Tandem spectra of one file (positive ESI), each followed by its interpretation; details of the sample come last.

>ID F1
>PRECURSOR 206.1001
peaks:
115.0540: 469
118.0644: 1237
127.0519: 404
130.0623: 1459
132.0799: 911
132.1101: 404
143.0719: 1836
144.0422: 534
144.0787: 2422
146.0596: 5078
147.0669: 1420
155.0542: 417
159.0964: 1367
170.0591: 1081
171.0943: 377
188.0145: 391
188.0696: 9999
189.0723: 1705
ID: Low-mass fragments fit 132.0799 C9H10N+, 118.0644 C8H8N+. It comes off at 1.5 min.

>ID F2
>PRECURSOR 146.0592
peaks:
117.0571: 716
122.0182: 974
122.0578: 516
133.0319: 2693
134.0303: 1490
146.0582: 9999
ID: Ion formula probably C9H8NO+. This scan alone may not settle the call. It comes off at 0.9 min.

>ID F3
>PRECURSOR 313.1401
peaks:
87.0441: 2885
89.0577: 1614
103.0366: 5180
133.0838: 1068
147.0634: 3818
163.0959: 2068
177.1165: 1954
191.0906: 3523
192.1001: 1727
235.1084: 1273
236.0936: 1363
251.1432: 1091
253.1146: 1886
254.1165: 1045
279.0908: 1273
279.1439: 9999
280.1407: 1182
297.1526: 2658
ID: Ion formula probably C14H21N2O6+. This scan alone may not settle the call. Some main peaks are unassigned, so the spectrum may be mixed. It comes off at 2.1 min.

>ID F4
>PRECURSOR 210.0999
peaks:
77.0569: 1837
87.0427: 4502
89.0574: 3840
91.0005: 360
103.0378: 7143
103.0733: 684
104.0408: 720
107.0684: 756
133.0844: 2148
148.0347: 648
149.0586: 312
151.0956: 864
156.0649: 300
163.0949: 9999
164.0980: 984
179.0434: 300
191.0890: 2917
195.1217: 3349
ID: Low-mass fragments fit 87.0427 C4H7O2+. It comes off at 1.0 min.

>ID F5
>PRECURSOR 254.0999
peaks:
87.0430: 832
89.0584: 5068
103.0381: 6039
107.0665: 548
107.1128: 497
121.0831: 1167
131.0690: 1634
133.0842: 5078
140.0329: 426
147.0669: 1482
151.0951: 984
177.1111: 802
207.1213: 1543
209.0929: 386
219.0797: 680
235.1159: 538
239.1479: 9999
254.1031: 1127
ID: Ion formula probably C10H17NNaO5+. This ion alone may not settle the call. It comes off at 1.8 min.
Fragment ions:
  151.0951 C6H15O4+
  147.0669 C9H9NO+•
  140.0329 C6H6NO3+
  131.0690 C6H11O3+
  103.0381 C4H7O3+
  89.0584 C4H9O2+
  87.0430 C4H7O2+

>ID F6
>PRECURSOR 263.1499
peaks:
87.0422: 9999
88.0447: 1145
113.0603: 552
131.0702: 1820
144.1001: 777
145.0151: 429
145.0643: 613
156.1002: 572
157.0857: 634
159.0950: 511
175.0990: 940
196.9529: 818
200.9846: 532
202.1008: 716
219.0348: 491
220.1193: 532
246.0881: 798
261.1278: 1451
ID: Low-mass fragments fit 157.0857 C8H13O3+, 131.0702 C6H11O3+. It comes off at 2.0 min.

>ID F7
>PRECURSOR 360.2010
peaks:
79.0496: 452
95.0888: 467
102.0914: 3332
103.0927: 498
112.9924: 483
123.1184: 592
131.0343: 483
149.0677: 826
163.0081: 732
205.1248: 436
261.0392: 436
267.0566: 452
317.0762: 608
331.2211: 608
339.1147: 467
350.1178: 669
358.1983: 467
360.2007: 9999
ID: Ion formula probably C17H30NO7+. The call may need more than this one scan. It comes off at 2.0 min.

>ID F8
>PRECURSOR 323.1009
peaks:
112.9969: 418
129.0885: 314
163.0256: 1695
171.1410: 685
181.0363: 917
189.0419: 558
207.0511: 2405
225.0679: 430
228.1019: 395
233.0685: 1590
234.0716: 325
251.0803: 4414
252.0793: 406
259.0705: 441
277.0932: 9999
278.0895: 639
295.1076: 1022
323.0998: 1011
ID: Likely metal adduct ion. It comes off at 1.8 min.

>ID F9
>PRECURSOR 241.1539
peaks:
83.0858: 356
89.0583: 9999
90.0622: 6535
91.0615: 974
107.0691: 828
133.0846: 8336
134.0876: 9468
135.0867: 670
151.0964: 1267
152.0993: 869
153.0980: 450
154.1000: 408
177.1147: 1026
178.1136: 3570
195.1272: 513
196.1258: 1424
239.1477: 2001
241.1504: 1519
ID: Low-mass fragments fit 107.0691 C4H11O3+, 89.0583 C4H9O2+. It comes off at 1.8 min.

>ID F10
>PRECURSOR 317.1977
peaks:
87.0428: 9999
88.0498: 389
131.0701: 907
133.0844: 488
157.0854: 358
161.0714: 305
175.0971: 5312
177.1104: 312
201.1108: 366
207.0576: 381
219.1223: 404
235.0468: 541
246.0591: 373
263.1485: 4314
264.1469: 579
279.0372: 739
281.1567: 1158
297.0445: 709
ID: Low-mass fragments fit 131.0701 C6H11O3+, 87.0428 C4H7O2+. It comes off at 1.9 min.

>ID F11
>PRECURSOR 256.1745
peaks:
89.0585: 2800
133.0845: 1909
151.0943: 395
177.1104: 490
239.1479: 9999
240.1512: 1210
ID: Likely pentaethylene glycol, OCCOCCOCCOCCOCCO (C10H22O6, [M+NH4]+). Class: Organooxygen compounds. It comes off at 1.8 min.
Fragment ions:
  239.1479 C10H23O6+ (NH3 lost)
  89.0585 C4H9O2+
Possible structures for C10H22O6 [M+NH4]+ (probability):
  pentaethylene glycol, OCCOCCOCCOCCOCCO: 74%
  other: 26%

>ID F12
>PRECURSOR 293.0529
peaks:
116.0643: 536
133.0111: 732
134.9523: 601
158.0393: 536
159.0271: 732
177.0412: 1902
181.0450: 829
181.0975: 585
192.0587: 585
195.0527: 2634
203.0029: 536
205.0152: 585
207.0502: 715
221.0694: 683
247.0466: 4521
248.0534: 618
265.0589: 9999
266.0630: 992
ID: Likely metal adduct ion. It comes off at 0.9 min.

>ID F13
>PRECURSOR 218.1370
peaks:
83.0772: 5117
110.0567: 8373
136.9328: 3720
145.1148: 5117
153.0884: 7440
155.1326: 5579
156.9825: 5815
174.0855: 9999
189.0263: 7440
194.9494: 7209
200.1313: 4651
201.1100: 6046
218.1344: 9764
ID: Ion formula probably C10H20NO4+. This scan alone may not settle the call. It comes off at 1.9 min.

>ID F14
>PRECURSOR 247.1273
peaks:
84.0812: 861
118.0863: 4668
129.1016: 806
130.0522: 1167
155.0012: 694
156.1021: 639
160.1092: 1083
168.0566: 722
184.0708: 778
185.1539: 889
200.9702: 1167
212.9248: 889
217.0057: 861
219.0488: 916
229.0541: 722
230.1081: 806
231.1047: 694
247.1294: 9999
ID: Low-mass fragments fit 118.0863 C5H12NO2+, 84.0812 C5H10N+. It comes off at 0.6 min.

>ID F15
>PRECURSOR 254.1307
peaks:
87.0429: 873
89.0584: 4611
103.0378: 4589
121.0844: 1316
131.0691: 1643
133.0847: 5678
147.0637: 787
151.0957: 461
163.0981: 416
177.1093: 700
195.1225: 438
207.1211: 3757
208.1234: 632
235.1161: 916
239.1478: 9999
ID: Unknown. It comes off at 1.8 min.

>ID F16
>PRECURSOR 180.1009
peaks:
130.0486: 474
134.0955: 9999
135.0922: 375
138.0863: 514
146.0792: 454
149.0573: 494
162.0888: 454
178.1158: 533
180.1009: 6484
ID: [M+H]+ of C10H13NO2; best candidate, uncertain: N-Methylphenylalanine, CNC(Cc1ccccc1)C(=O)O. Class: Carboxylic acids and derivatives. This scan alone may not settle the call. It comes off at 0.7 min.
Fragment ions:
  180.1009 C10H14NO2+ (precursor)
  134.0955 C9H12N+ (CH2O2 lost)
Possible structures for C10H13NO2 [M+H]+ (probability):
  N-Methylphenylalanine, CNC(Cc1ccccc1)C(=O)O: 59%
  other: 41%

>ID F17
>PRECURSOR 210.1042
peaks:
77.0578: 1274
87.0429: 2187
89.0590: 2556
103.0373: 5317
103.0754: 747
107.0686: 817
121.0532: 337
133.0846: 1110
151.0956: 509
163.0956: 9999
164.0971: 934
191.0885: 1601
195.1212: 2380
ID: No confident match or formula. It comes off at 0.9 min.

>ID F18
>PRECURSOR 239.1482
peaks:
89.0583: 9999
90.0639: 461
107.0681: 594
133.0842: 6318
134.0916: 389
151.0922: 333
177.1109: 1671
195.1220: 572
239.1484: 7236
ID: Likely pentaethylene glycol, OCCOCCOCCOCCOCCO (C10H22O6, [M+H]+). Class: Organooxygen compounds. It comes off at 1.8 min.
Fragment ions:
  239.1484 C10H23O6+ (precursor)
  195.1220 C8H19O5+ (C2H4O lost)
  89.0583 C4H9O2+
Possible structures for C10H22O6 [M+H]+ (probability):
  pentaethylene glycol, OCCOCCOCCOCCOCCO: 74%
  other: 26%

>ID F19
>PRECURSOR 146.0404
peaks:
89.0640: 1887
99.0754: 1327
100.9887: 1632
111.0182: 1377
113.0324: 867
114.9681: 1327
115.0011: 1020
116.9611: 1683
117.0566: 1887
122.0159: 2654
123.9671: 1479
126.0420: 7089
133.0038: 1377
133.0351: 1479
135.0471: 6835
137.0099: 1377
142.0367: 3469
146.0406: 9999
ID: Unknown. It comes off at 1.8 min.

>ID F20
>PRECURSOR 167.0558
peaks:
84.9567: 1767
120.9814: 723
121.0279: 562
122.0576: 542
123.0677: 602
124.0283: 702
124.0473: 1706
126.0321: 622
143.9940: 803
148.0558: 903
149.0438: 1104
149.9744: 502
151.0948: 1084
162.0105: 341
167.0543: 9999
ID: The ion is C6H7N4O2+. It comes off at 0.6 min.

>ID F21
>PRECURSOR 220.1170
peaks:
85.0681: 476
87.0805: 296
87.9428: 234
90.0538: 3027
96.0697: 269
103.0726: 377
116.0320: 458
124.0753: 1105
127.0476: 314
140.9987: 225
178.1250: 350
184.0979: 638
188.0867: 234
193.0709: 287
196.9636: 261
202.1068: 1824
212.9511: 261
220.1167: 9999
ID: Likely pantothenic acid, CC(C)(CO)C(O)C(=O)NCCC(=O)O (C9H17NO5, [M+H]+). Class: Organooxygen compounds. This scan alone may not settle the call. It comes off at 0.9 min.
Fragment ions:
  220.1167 C9H18NO5+ (precursor)
  202.1068 C9H16NO4+ (H2O lost)
  124.0753 C7H10NO+ (C2H8O4 lost)
  90.0538 C3H8NO2+
  87.0805 C5H11O+
Possible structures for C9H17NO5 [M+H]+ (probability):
  pantothenic acid, CC(C)(CO)C(O)C(=O)NCCC(=O)O: 86%
  other: 14%

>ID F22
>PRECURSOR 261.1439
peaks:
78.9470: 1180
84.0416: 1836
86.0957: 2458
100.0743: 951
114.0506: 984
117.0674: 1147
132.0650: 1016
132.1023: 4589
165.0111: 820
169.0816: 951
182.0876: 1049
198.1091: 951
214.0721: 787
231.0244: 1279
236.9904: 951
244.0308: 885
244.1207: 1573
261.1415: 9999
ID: The ion is C11H21N2O5+. It comes off at 1.7 min.

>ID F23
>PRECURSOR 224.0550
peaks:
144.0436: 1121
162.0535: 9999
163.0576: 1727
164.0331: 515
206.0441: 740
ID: C10H10NO5+; most likely C10H9NO5 as [M+H]+. No structure assigned. It comes off at 0.6 min.
Fragment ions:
  206.0441 C10H8NO4+ (H2O lost)
  164.0331 C8H6NO3+ (C2H4O2 lost)
  162.0535 C9H8NO2+ (CH2O3 lost)
  144.0436 C9H6NO+ (CH4O4 lost)
Possible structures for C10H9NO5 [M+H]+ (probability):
  2,3-dihydro-3,5-dihydroxy-2-oxo-3-indoleacetic acid, O=C(O)CC1(O)C(=O)Nc2ccc(O)cc21: 45%
  other: 55%

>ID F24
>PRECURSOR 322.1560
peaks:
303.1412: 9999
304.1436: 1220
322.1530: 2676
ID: Ion formula probably C19H20N3O2+. This scan alone may not settle the call. It comes off at 1.9 min.

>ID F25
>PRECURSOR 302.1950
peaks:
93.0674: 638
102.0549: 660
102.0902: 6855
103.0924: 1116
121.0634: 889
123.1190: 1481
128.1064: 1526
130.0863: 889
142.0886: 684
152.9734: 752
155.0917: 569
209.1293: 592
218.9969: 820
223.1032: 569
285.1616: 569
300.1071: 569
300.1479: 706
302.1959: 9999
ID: Ion formula probably C15H28NO5+. It comes off at 1.5 min.
Fragment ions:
  302.1959 C15H28NO5+ (precursor)
  130.0863 C6H12NO2+
  128.1064 C7H14NO+
  121.0634 C8H9O+
  102.0902 C5H12NO+
  102.0549 C4H8NO2+

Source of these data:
Organism or sample type: Homo sapiens
Instrument: maXis
Study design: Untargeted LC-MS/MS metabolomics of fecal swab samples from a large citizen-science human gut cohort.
Clinical group: unhealthy (not otherwise specified)
Extract: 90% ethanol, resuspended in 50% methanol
Material: feces
Data set: AmericanGut3K dataset
Tags: Fecal
